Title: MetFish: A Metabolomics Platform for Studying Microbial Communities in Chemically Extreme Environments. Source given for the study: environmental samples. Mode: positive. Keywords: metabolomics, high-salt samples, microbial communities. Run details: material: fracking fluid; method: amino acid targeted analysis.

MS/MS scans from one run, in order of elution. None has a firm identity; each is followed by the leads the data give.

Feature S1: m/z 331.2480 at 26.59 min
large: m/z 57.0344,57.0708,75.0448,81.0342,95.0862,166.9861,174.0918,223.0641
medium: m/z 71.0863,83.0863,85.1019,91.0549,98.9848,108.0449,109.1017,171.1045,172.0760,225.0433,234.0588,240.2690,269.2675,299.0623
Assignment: Fragments with one fitting formula: 109.1017 C8H13+, 108.0449 C6H6NO+, 95.0862 C7H11+, 91.0549 C7H7+, 85.1019 C6H13+, 83.0863 C6H11+, 81.0342 C5H5O+, 75.0448 C3H7O2+, 71.0863 C5H11+, 57.0708 C4H9+, 57.0344 C3H5O+. Often a marker: 91.0549 (benzyl or tropylium); isomers are possible.

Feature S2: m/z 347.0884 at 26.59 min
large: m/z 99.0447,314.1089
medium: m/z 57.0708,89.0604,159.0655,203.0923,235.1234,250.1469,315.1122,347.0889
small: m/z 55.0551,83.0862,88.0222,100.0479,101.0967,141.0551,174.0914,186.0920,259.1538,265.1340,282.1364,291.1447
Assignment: Tentative formulas, best first: C17H19N2O2S2+ 0.71. Top candidate: [M+H]+ of C17H18N2O2S2. Under C17H19N2O2S2+: assigned ions: 265.1340 C17H17N2O+, 235.1234 C16H15N2+, 101.0967 C6H13O+, 99.0447 C5H7O2+, 88.0222 C3H6NS+, 57.0708 C4H9+.

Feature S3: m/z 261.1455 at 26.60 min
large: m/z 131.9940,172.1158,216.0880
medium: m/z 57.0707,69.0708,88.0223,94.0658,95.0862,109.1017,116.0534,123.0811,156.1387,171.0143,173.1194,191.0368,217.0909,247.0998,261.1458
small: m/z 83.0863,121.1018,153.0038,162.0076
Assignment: Neutral losses: C2H7N to 216.0880. Tentative formulas, best first: C12H25N2S2+ 0.57. Top candidate: [M+H]+ of C12H24N2S2. Under C12H25N2S2+: main product ions: 216.0880 C10H18NS2+, 172.1158 C9H18NS+, 131.9940 C4H6NS2+, 121.1018 C9H13+, 116.0534 C5H10NS+, 109.1017 C8H13+, 95.0862 C7H11+, 94.0658 C6H8N+, 88.0223 C3H6NS+, 83.0863 C6H11+, 69.0708 C5H9+, 57.0707 C4H9+.
